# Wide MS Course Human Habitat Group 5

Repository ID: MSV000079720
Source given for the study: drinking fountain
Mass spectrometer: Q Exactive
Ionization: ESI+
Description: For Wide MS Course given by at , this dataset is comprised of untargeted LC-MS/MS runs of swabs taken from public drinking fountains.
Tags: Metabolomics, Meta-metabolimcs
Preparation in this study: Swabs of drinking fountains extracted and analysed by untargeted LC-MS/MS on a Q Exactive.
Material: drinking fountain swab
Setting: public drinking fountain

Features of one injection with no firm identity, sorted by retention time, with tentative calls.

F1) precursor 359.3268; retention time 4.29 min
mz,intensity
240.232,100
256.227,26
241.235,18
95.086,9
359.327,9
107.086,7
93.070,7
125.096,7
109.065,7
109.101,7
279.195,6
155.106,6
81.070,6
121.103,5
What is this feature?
Tentatively CCCCCCCCCCCC(=O)NCCC[N+](C)(C)CC(O)CO or a related isomer (C20H43N2O3, [M]+). (p = 0.67).
Peak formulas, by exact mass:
359.327 C20H43N2O3+ (precursor)
256.227 C15H30NO2+ (loss of C5H13NO)
240.232 C15H30NO+ (loss of C5H13NO2)
155.106 C9H15O2+
109.101 C8H13+
109.065 C7H9O+
107.086 C8H11+
95.086 C7H11+
93.070 C7H9+
81.070 C6H9+
Chance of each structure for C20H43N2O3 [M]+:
CCCCCCCCCCCC(=O)NCCC[N+](C)(C)CC(O)CO: 0.67
not listed: 0.33

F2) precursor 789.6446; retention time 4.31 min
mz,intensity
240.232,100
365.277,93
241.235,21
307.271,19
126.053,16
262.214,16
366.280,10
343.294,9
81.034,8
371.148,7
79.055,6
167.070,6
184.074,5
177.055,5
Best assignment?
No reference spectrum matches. Formula: undetermined. Fragments with one fitting formula: 81.034 C5H5O+, 79.055 C6H7+.

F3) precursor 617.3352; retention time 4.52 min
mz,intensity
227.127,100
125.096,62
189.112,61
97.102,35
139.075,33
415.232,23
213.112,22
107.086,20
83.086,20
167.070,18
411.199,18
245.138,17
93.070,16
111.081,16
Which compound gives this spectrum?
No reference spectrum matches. Formula candidates: C31H53O10S+, score 0.11. Fragments with one fitting formula: 111.081 C7H11O+, 107.086 C8H11+, 97.102 C7H13+, 93.070 C7H9+, 83.086 C6H11+.

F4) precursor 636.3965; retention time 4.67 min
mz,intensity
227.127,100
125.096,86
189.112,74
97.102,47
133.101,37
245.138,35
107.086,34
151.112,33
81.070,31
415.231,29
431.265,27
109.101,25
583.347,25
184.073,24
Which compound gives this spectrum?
Tentative composition C31H58NO12+.
Peak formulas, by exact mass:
583.347 C31H51O10+ (loss of 2 H2O + NH3)
431.265 C22H39O8+
415.231 C21H35O8+
245.138 C12H21O5+
227.127 C12H19O4+
189.112 C9H17O4+
184.073 C9H12O4+•
151.112 C10H15O+
133.101 C10H13+
109.101 C8H13+
107.086 C8H11+
97.102 C7H13+
81.070 C6H9+

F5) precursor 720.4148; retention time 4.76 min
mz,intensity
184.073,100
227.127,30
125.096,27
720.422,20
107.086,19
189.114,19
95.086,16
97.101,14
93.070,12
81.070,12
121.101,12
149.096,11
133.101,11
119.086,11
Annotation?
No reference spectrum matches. Formula: undetermined. Fragments with one fitting formula: 149.096 C10H13O+, 133.101 C10H13+, 121.101 C9H13+, 119.086 C9H11+, 107.086 C8H11+, 97.101 C7H13+, 95.086 C7H11+, 93.070 C7H9+, 81.070 C6H9+.

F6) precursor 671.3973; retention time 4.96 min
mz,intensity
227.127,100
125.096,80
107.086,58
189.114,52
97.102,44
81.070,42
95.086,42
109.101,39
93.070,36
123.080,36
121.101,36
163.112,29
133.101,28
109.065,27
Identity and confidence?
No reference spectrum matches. Formula candidates: C35H59O12+, score 0.16. Fragments with one fitting formula: 163.112 C11H15O+, 133.101 C10H13+, 121.101 C9H13+, 109.101 C8H13+, 109.065 C7H9O+, 107.086 C8H11+, 97.102 C7H13+, 95.086 C7H11+, 93.070 C7H9+, 81.070 C6H9+.

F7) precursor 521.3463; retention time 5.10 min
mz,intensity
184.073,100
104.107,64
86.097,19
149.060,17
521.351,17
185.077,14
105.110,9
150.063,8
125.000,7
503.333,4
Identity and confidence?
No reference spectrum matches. Formula: undetermined. Fragments with one fitting formula: 104.107 C5H14NO+, 86.097 C5H12N+. Possible markers: 104.107 (choline).

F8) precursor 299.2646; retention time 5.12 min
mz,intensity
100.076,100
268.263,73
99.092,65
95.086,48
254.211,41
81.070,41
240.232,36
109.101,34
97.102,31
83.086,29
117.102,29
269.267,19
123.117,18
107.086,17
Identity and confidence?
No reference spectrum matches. Formula: undetermined. Fragments with one fitting formula: 99.092 C5H11N2+, 97.102 C7H13+, 95.086 C7H11+, 83.086 C6H11+, 81.070 C6H9+.

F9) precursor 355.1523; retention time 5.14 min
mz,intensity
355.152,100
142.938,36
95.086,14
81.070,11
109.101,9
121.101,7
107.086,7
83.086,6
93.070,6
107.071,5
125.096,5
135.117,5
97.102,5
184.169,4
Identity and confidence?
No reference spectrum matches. Formula: undetermined. Fragments with one fitting formula: 135.117 C10H15+, 121.101 C9H13+, 109.101 C8H13+, 107.086 C8H11+, 107.071 C4H11O3+, 97.102 C7H13+, 95.086 C7H11+, 93.070 C7H9+, 83.086 C6H11+, 81.070 C6H9+.

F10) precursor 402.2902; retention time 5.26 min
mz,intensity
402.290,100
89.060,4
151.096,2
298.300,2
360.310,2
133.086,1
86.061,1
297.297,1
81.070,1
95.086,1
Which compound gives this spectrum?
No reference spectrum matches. Formula: undetermined. Fragments with one fitting formula: 133.086 C6H13O3+, 95.086 C7H11+, 89.060 C4H9O2+, 86.061 C4H8NO+, 81.070 C6H9+. Possible markers: 133.086 (polyethylene glycol unit), 89.060 (polyethylene glycol unit).

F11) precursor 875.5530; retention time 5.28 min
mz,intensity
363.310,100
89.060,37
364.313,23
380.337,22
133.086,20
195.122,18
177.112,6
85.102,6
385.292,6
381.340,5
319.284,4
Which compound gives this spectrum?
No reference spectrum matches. Formula: undetermined. Fragments with one fitting formula: 133.086 C6H13O3+, 89.060 C4H9O2+, 85.102 C6H13+. Possible markers: 133.086 (polyethylene glycol unit), 89.060 (polyethylene glycol unit).

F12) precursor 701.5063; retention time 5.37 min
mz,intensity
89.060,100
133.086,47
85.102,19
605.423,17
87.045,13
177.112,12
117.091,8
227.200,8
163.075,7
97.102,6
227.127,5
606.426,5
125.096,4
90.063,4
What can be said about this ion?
Tentative composition C35H73O13+. (p = 0.56).
Peak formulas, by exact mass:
227.200 C14H27O2+
227.127 C12H19O4+
177.112 C8H17O4+
163.075 C10H11O2+
133.086 C6H13O3+
117.091 C6H13O2+
97.102 C7H13+
89.060 C4H9O2+
87.045 C4H7O2+
85.102 C6H13+
Chance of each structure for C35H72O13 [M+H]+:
CCCCCCCCCCCOCCOCCOCCOCCOCCOCCOCCOCCOCCOCCOCCOCCO: 0.40
not listed: 0.60

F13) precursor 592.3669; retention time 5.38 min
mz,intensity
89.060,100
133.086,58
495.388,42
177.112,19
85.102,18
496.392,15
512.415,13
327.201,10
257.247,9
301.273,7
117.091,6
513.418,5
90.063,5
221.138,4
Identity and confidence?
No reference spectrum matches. Formula candidates: C27H55NNaO11+, score 0.10. Fragments with one fitting formula: 133.086 C6H13O3+, 117.091 C6H13O2+, 89.060 C4H9O2+, 85.102 C6H13+. Possible markers: 133.086 (polyethylene glycol unit), 89.060 (polyethylene glycol unit).

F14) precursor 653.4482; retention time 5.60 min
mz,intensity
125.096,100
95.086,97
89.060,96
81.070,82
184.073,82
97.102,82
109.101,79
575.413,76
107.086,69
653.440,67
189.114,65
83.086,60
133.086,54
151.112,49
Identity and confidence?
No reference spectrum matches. Formula candidates: C34H61N4O8+, score 0.12. Fragments with one fitting formula: 151.112 C10H15O+, 133.086 C6H13O3+, 109.101 C8H13+, 107.086 C8H11+, 97.102 C7H13+, 95.086 C7H11+, 89.060 C4H9O2+, 83.086 C6H11+, 81.070 C6H9+. Possible markers: 133.086 (polyethylene glycol unit), 89.060 (polyethylene glycol unit).

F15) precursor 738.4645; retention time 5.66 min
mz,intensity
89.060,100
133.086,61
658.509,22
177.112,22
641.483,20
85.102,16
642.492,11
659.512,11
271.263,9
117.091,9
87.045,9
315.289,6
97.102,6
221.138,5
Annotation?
Tentatively CCCCCCCCCCCCCOCCOCCOCCOCCOCCOCCOCCOCCOCCOCCOS(=O)(=O)O or a related isomer (C33H68O14S, [M+NH4]+). (p = 0.50).
Peak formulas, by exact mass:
641.483 C33H69O11+ (loss of H3NO3S)
315.289 C19H39O3+
271.263 C17H35O2+
221.138 C10H21O5+
177.112 C8H17O4+
133.086 C6H13O3+
117.091 C6H13O2+
97.102 C7H13+
89.060 C4H9O2+
87.045 C4H7O2+
85.102 C6H13+
Chance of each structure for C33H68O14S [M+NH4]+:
CCCCCCCCCCCCCOCCOCCOCCOCCOCCOCCOCCOCCOCCOCCOS(=O)(=O)O: 0.34
not listed: 0.66

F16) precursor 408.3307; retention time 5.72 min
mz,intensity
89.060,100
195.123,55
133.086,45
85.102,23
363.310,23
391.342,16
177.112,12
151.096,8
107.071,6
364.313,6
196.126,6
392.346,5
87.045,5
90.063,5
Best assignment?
Tentatively 2-[2-[2-(2-dodecoxyethoxy)ethoxy]ethoxy]ethyl formate, CCCCCCCCCCCCOCCOCCOCCOCCOC=O or a related isomer (C21H42O6, [M+NH4]+). Class: Carboxylic acids and derivatives. (p = 0.55).
Peak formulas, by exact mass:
363.310 C20H43O5+ (loss of CH3NO)
195.123 C8H19O5+
151.096 C6H15O4+
107.071 C4H11O3+
87.045 C4H7O2+
85.102 C6H13+
Chance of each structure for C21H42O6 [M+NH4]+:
2-[2-[2-(2-dodecoxyethoxy)ethoxy]ethoxy]ethyl formate, CCCCCCCCCCCCOCCOCCOCCOCCOC=O: 0.55
not listed: 0.45

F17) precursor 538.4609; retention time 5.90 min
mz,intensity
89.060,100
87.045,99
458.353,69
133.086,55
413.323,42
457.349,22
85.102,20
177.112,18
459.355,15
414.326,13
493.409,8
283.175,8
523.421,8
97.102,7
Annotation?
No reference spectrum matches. Formula: undetermined. Fragments with one fitting formula: 133.086 C6H13O3+, 97.102 C7H13+, 89.060 C4H9O2+, 87.045 C4H7O2+, 85.102 C6H13+. Possible markers: 133.086 (polyethylene glycol unit), 89.060 (polyethylene glycol unit).

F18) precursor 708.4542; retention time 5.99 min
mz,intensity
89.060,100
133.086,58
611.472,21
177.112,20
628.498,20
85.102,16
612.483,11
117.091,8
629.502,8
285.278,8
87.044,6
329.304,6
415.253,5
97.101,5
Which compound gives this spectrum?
C32H70NO13S+; most likely C32H66O13S as [M+NH4]+. No structure assigned. Class: Organic sulfuric acids and derivatives. (p = 0.86).
Peak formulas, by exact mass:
611.472 C32H67O10+ (loss of H3NO3S)
415.253 C18H39O10+
329.304 C20H41O3+
285.278 C18H37O2+
177.112 C8H17O4+
133.086 C6H13O3+
117.091 C6H13O2+
97.101 C7H13+
89.060 C4H9O2+
87.044 C4H7O2+
85.102 C6H13+
Chance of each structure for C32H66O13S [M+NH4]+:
CCCCCCCCCCCCCCOCCOCCOCCOCCOCCOCCOCCOCCOCCOS(=O)(=O)O: 0.50
not listed: 0.50

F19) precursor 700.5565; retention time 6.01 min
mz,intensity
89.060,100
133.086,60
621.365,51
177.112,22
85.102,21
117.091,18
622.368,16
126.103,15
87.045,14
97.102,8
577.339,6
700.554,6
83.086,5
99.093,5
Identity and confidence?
C36H78NO11+; most likely C36H74O11 as [M+NH4]+. No structure assigned. A better scan would help confirm this. (p = 0.91).
Peak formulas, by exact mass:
700.554 C36H78NO11+ (precursor)
177.112 C8H17O4+
133.086 C6H13O3+
117.091 C6H13O2+
97.102 C7H13+
89.060 C4H9O2+
87.045 C4H7O2+
85.102 C6H13+
83.086 C6H11+
Chance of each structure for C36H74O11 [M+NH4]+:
CCCCCCCCCCCCCCCCOCCOCCOCCOCCOCCOCCOCCOCCOCCOCCO: 0.45
not listed: 0.55

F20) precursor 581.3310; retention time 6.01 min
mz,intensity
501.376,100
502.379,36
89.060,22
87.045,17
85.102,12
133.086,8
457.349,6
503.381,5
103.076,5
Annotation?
Tentatively CCCCCCCCCCCCCCOCCOCCOCCOCCOCCOCCOS(=O)(=O)O or a related isomer (C26H54O10S, [M+Na]+). Class: Organic sulfuric acids and derivatives. (p = 0.64).
Peak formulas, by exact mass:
501.376 C26H54NaO7+ (loss of SO3)
457.349 C24H50NaO6+ (loss of C2H4O4S)
133.086 C6H13O3+
103.076 C5H11O2+
89.060 C4H9O2+
87.045 C4H7O2+
85.102 C6H13+
Chance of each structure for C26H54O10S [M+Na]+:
CCCCCCCCCCCCCCOCCOCCOCCOCCOCCOCCOS(=O)(=O)O: 0.64
not listed: 0.36

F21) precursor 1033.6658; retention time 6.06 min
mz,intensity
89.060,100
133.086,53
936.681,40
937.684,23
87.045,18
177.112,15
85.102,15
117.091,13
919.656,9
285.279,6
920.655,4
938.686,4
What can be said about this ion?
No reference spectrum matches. Formula: undetermined. Fragments with one fitting formula: 133.086 C6H13O3+, 117.091 C6H13O2+, 89.060 C4H9O2+, 87.045 C4H7O2+, 85.102 C6H13+. Possible markers: 133.086 (polyethylene glycol unit), 89.060 (polyethylene glycol unit).

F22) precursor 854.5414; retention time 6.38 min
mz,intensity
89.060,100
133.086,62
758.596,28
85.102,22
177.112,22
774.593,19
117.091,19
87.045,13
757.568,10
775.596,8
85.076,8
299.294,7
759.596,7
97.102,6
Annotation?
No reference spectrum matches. Formula: undetermined. Fragments with one fitting formula: 133.086 C6H13O3+, 117.091 C6H13O2+, 97.102 C7H13+, 89.060 C4H9O2+, 87.045 C4H7O2+, 85.102 C6H13+, 85.076 C4H9N2+. Possible markers: 133.086 (polyethylene glycol unit), 89.060 (polyethylene glycol unit).

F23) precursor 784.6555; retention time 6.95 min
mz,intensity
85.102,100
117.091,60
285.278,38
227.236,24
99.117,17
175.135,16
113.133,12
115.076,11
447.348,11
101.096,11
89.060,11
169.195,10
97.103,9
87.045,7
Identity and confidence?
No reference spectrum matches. Formula: undetermined. Fragments with one fitting formula: 169.195 C12H25+, 117.091 C6H13O2+, 115.076 C6H11O2+, 113.133 C8H17+, 101.096 C6H13O+, 99.117 C7H15+, 89.060 C4H9O2+, 85.102 C6H13+.

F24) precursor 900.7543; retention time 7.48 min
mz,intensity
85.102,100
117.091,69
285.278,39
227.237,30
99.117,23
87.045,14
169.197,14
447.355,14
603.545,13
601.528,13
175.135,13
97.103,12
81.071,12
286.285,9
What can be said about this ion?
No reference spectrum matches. Formula: undetermined. Fragments with one fitting formula: 117.091 C6H13O2+, 99.117 C7H15+, 85.102 C6H13+.

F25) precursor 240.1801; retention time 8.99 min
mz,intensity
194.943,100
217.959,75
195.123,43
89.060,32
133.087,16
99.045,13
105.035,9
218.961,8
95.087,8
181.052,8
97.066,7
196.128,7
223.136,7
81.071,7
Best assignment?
C10H26NO5+; most likely C10H22O5 as [M+NH4]+. No structure assigned. Much of the strong signal is not assigned to this ion.

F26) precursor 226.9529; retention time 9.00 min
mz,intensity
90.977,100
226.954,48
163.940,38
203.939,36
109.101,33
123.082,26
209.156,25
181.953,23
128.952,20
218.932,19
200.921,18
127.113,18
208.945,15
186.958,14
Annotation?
Likely inorganic or metal-containing ion. A better scan would help confirm this. (p = 0.78)
